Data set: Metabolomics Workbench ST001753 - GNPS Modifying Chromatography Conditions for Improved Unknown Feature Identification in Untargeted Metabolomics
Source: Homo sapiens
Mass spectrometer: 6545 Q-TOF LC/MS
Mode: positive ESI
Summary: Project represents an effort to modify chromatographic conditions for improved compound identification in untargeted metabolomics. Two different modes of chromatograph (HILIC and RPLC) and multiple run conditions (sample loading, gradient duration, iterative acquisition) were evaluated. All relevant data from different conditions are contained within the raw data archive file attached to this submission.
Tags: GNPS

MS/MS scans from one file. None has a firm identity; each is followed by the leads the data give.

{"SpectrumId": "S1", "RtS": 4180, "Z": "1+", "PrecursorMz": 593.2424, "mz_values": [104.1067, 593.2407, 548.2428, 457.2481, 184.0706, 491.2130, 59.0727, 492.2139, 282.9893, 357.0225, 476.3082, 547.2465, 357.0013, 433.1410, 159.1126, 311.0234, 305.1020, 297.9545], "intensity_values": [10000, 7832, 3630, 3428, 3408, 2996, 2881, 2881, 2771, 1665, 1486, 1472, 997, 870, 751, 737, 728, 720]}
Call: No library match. No formula scored well. Fragments with one fitting formula: 159.1126 C7H15N2O2+, 104.1067 C5H14NO+. Commonly read as 104.1067 (choline), though other structures fit.

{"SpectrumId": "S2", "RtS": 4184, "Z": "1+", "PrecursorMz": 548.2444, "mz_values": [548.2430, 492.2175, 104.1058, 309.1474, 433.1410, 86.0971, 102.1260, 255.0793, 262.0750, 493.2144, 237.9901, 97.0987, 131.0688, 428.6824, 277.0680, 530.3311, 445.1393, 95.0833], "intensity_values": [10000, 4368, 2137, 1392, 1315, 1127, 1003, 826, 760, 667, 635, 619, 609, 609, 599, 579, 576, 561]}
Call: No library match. No formula scored well. Fragments with one fitting formula: 86.0971 C5H12N+. Commonly read as 86.0971 (leucine or isoleucine immonium), though other structures fit.

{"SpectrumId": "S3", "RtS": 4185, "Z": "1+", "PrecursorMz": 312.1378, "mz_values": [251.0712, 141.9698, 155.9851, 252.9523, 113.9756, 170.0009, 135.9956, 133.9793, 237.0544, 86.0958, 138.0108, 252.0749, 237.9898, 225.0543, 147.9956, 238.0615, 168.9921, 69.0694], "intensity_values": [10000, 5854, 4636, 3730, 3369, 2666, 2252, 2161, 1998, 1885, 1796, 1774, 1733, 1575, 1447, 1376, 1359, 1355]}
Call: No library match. No formula scored well. Fragments with one fitting formula: 86.0958 C5H12N+, 69.0694 C5H9+. Commonly read as 86.0958 (leucine or isoleucine immonium), though other structures fit.

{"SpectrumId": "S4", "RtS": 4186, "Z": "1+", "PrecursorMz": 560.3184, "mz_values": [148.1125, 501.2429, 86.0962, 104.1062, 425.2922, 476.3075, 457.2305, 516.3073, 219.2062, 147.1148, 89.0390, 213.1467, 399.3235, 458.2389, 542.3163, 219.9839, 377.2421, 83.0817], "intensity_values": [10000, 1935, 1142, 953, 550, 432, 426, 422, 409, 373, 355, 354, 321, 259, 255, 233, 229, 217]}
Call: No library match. No formula scored well. Fragments with one fitting formula: 148.1125 C10H14N+, 104.1062 C5H14NO+, 86.0962 C5H12N+.

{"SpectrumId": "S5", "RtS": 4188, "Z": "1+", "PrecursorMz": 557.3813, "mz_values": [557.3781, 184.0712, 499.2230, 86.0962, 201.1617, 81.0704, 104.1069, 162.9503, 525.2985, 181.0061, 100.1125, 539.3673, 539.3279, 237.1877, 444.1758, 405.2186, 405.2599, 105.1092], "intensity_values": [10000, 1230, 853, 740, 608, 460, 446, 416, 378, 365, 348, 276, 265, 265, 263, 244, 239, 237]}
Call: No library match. No formula scored well. Fragments with one fitting formula: 104.1069 C5H14NO+, 100.1125 C6H14N+, 86.0962 C5H12N+, 81.0704 C6H9+. Commonly read as 104.1069 (choline), though other structures fit.

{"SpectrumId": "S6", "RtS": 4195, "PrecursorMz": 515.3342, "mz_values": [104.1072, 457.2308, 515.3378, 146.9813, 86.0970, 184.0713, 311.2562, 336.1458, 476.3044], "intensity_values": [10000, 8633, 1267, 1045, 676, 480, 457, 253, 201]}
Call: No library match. No formula scored well. Fragments with one fitting formula: 104.1072 C5H14NO+, 86.0970 C5H12N+. Commonly read as 104.1072 (choline), though other structures fit.

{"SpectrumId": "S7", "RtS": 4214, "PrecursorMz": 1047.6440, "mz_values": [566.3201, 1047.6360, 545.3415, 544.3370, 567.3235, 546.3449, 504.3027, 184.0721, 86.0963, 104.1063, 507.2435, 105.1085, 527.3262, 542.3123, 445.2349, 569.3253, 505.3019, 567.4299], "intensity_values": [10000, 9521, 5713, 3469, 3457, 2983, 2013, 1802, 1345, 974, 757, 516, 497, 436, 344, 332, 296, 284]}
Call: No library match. No formula scored well. Fragments with one fitting formula: 104.1063 C5H14NO+, 86.0963 C5H12N+.

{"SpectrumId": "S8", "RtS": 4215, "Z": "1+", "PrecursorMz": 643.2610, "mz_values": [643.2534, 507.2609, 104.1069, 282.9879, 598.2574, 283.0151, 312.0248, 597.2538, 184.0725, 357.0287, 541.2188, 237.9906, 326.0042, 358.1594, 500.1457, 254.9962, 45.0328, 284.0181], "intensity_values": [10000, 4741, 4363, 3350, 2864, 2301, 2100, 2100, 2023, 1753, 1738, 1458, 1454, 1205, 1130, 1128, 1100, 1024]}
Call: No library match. No formula scored well. Fragments with one fitting formula: 104.1069 C5H14NO+, 45.0328 C2H5O+. Commonly read as 104.1069 (choline), though other structures fit.

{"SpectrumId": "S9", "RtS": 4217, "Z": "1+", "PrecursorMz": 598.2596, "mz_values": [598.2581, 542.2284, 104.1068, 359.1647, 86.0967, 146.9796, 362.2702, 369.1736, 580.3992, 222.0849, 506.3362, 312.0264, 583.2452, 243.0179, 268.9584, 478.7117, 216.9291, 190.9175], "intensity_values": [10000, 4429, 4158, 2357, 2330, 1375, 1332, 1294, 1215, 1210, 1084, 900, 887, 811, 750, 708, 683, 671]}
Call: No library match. No formula scored well. Fragments with one fitting formula: 104.1068 C5H14NO+, 86.0967 C5H12N+. Commonly read as 104.1068 (choline), 86.0967 (leucine or isoleucine immonium), though other structures fit.

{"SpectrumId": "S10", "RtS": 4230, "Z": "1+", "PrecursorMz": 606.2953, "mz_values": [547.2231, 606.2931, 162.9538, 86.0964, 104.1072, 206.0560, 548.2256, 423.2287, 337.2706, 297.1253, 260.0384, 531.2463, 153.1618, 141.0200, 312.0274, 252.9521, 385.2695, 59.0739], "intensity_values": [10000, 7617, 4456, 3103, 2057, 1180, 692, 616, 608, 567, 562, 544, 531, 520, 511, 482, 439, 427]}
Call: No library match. No formula scored well. Mass differences fit C3H9N to 547.2231. Fragments with one fitting formula: 104.1072 C5H14NO+, 86.0964 C5H12N+. Commonly read as 104.1072 (choline), 86.0964 (leucine or isoleucine immonium), though other structures fit.

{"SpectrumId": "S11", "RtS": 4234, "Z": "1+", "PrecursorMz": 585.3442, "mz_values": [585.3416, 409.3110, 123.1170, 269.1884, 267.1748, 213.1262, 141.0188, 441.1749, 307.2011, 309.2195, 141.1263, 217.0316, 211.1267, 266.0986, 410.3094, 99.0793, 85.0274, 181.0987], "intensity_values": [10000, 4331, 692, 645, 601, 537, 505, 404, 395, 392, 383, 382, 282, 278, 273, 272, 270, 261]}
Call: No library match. No formula scored well. Fragments with one fitting formula: 141.0188 C6H5O4+, 123.1170 C9H15+.

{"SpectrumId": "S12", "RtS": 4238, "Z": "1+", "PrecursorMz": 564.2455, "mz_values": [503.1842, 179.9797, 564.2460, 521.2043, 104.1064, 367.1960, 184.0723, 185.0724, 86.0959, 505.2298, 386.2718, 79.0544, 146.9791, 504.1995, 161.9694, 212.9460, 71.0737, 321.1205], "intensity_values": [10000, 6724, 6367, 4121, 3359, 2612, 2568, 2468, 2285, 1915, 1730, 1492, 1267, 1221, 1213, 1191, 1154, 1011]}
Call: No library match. No formula scored well. Fragments with one fitting formula: 104.1064 C5H14NO+, 86.0959 C5H12N+, 79.0544 C6H7+. Commonly read as 104.1064 (choline), though other structures fit.

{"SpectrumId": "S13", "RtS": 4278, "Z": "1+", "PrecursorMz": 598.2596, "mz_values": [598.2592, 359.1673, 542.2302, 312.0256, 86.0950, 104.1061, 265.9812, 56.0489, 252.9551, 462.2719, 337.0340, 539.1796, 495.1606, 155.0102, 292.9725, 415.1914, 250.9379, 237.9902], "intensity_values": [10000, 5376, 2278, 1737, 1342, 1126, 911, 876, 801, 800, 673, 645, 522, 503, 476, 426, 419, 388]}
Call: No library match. No formula scored well. Fragments with one fitting formula: 104.1061 C5H14NO+, 56.0489 C3H6N+. Commonly read as 104.1061 (choline), though other structures fit.

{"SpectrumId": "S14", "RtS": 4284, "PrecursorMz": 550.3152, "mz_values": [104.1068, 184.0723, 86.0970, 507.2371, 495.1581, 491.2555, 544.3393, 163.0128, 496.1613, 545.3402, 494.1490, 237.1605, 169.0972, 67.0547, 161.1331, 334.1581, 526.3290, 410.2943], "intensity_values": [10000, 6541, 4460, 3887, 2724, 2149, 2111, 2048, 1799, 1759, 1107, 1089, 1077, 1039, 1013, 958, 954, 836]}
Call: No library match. No formula scored well. Fragments with one fitting formula: 169.0972 C8H13N2O2+, 104.1068 C5H14NO+, 86.0970 C5H12N+, 67.0547 C5H7+. Commonly read as 104.1068 (choline), though other structures fit.

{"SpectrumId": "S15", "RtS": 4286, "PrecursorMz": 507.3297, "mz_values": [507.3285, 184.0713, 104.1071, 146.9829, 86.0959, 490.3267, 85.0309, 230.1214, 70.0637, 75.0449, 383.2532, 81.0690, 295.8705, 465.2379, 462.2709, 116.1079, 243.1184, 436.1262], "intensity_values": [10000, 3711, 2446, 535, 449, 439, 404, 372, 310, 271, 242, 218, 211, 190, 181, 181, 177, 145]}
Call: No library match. No formula scored well. Fragments with one fitting formula: 104.1071 C5H14NO+, 86.0959 C5H12N+, 81.0690 C6H9+. Commonly read as 104.1071 (choline), though other structures fit.

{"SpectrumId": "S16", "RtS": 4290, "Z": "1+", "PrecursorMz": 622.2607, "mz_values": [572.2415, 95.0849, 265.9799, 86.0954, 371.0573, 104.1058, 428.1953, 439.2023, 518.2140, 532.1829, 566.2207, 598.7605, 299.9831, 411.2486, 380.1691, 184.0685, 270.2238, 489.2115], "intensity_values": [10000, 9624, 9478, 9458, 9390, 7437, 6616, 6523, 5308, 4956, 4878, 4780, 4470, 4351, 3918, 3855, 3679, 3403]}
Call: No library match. No formula scored well. Fragments with one fitting formula: 95.0849 C7H11+.

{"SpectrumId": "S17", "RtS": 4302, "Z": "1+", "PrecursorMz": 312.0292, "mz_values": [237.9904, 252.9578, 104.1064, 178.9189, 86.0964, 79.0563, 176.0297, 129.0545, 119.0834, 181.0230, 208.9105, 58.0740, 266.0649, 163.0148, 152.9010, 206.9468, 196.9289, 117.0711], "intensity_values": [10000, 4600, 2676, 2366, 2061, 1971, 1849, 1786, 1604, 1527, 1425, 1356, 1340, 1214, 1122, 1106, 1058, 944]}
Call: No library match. No formula scored well. Fragments with one fitting formula: 104.1064 C5H14NO+, 86.0964 C5H12N+. Commonly read as 104.1064 (choline), 86.0964 (leucine or isoleucine immonium), though other structures fit.

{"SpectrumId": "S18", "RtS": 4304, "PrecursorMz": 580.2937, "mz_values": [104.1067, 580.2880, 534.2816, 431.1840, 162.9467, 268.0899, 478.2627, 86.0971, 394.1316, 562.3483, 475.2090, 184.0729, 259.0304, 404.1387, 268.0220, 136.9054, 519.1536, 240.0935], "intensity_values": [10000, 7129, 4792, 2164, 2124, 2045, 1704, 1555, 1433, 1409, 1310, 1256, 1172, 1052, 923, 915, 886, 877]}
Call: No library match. No formula scored well. Fragments with one fitting formula: 104.1067 C5H14NO+, 86.0971 C5H12N+. Commonly read as 104.1067 (choline), though other structures fit.

{"SpectrumId": "S19", "RtS": 4308, "Z": "1+", "PrecursorMz": 430.3885, "mz_values": [311.2933, 430.3872, 184.0722, 413.3004], "intensity_values": [10000, 2871, 218, 208], "label": ["C20H39O2+", "precursor", "", ""]}
Call: Tentatively bis(2-hydroxyethyl)-methyl-(2-octadecanoyloxyethyl)azanium, CCCCCCCCCCCCCCCCCC(=O)OCC[N+](C)(CCO)CCO or a related isomer (C25H52NO4, [M]+).
Chance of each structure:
- bis(2-hydroxyethyl)-methyl-(2-octadecanoyloxyethyl)azanium, CCCCCCCCCCCCCCCCCC(=O)OCC[N+](C)(CCO)CCO as [M]+ 60%
- 2-(2-prop-2-enoxyethoxy)ethyl octadecanoate, C=CCOCCOCCOC(=O)CCCCCCCCCCCCCCCCC as [M+NH4]+ 4%
- 2-[2-[2-(methylamino)ethoxy]ethoxy]ethyl octadecanoate, CCCCCCCCCCCCCCCCCC(=O)OCCOCCOCCNC as [M+H]+ 3%
- something else 33%

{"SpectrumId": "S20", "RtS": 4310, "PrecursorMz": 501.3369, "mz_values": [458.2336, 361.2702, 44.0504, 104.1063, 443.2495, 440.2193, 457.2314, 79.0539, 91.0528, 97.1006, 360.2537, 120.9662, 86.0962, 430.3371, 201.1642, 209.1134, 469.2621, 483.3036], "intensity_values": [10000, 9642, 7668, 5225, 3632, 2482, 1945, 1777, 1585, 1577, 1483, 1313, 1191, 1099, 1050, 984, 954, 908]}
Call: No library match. No formula scored well. Fragments with one fitting formula: 104.1063 C5H14NO+, 97.1006 C7H13+, 86.0962 C5H12N+, 79.0539 C6H7+. Commonly read as 104.1063 (choline), though other structures fit.

{"SpectrumId": "S21", "RtS": 4313, "Z": "1+", "PrecursorMz": 309.2410, "mz_values": [95.0501, 69.0697, 57.0705, 81.0335, 81.0698, 71.0853, 111.0795, 231.2130, 55.0534, 179.1459, 85.0645, 151.1118, 123.1161, 79.0532, 249.2170, 119.0857, 105.0680, 277.2122], "intensity_values": [10000, 9976, 9824, 7852, 7544, 7314, 6685, 5718, 5542, 5391, 4846, 4734, 4675, 4551, 4417, 4404, 4290, 4109], "label": ["", "C5H9+", "C4H9+", "C5H5O+", "C6H9+", "C5H11+", "C7H11O+", "", "C4H7+", "", "C5H9O+", "C10H15O+", "C9H15+", "C6H7+", "", "C9H11+", "", ""]}
Call: The ion is C19H33O3+.

{"SpectrumId": "S22", "RtS": 4323, "Z": "1+", "PrecursorMz": 265.2518, "mz_values": [69.0707, 83.0858, 97.0646, 95.0880, 81.0695, 121.1003, 55.0188, 57.0706, 149.1313, 93.0713, 71.0850, 123.1159, 55.0551, 191.1030, 134.1037, 57.0323, 122.0719, 135.1126], "intensity_values": [10000, 8296, 3403, 2566, 2544, 2532, 2297, 2229, 1895, 1815, 1757, 1721, 1608, 1595, 1451, 1379, 1196, 1013], "label": ["C5H9+", "C6H11+", "C6H9O+", "", "C6H9+", "C9H13+", "", "C4H9+", "", "", "C5H11+", "C9H15+", "C4H7+", "", "", "", "", ""]}
Call: The ion is C18H33O+. This scan alone may not settle the call.

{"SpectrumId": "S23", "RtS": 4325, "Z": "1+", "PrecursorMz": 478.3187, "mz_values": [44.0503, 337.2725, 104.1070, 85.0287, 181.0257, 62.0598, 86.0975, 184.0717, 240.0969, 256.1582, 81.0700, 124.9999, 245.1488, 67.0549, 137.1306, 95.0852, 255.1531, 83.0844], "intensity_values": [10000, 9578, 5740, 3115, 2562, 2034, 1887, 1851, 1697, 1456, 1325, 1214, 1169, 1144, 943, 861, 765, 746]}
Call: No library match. No formula scored well. Fragments with one fitting formula: 104.1070 C5H14NO+, 95.0852 C7H11+, 85.0287 C4H5O2+, 81.0700 C6H9+, 67.0549 C5H7+, 62.0598 C2H8NO+. Commonly read as 104.1070 (choline), though other structures fit.

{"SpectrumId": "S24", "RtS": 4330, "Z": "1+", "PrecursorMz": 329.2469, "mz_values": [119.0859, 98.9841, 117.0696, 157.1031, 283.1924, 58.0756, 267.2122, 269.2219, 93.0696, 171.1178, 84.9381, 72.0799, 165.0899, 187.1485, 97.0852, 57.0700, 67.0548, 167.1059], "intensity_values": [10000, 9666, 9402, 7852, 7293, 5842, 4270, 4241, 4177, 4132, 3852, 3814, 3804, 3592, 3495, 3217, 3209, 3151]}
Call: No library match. No formula scored well. Fragments with one fitting formula: 119.0859 C9H11+, 117.0696 C9H9+, 93.0696 C7H9+, 72.0799 C4H10N+, 67.0548 C5H7+, 57.0700 C4H9+.

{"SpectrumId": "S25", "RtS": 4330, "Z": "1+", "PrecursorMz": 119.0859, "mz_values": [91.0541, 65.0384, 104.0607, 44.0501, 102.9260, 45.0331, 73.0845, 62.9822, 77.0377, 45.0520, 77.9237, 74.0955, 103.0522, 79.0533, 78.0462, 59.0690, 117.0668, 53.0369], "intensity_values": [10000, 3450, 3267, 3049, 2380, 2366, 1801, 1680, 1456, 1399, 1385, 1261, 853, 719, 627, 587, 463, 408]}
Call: Tentative composition C9H11+.
